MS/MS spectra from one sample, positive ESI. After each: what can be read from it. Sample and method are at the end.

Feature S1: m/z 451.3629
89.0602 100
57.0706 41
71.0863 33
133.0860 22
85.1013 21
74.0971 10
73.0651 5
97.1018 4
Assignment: Main product ions: 71.0863 C5H11+, 57.0706 C4H9+. Tentatively Hexaethylene glycol monododecyl ether, CCCCCCCCCCCCOCCOCCOCCOCCOCCOCCO or a related isomer (C24H50O7, [M+H]+). Class: Organooxygen compounds. RT = 354 s.
Chance of each structure for C24H50O7 [M+H]+: 0.56 Hexaethylene glycol monododecyl ether, CCCCCCCCCCCCOCCOCCOCCOCCOCCOCCO; 0.44 something else

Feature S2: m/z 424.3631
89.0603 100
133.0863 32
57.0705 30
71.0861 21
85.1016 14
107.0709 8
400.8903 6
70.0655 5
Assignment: Assigned ions: 71.0861 C5H11+, 57.0705 C4H9+. Tentatively Laureth-5, CCCCCCCCCCCCOCCOCCOCCOCCOCCO or a related isomer (C22H46O6, [M+NH4]+). Class: Organooxygen compounds. RT = 355 s.
Chance of each structure for C22H46O6 [M+NH4]+: 0.67 Laureth-5, CCCCCCCCCCCCOCCOCCOCCOCCOCCO; 0.07 CCCCCC(C)CCCCCOCCOCCOCCOCCOCCO; 0.06 CCCCCCCCC(C)CCOCCOCCOCCOCCOCCO; 0.03 CCCCCCC(C)CCCCOCCOCCOCCOCCOCCO; 0.17 something else

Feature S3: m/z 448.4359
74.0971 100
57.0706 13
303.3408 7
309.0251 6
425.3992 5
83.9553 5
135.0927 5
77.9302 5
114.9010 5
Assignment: Fragments with one fitting formula: 74.0971 C4H12N+, 57.0706 C4H9+. RT = 384 s

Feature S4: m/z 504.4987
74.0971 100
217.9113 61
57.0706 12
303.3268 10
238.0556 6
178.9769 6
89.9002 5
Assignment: Fragments with one fitting formula: 74.0971 C4H12N+, 57.0706 C4H9+. RT = 423 s

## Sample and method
Organisms in the study include: Botrytis cinerea, Bacillus subtilis
Mass spectrometer: Q Exactive HF
Sample: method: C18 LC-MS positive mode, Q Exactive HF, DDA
Data set: Botrytis-Bacillus - Interaction
Repository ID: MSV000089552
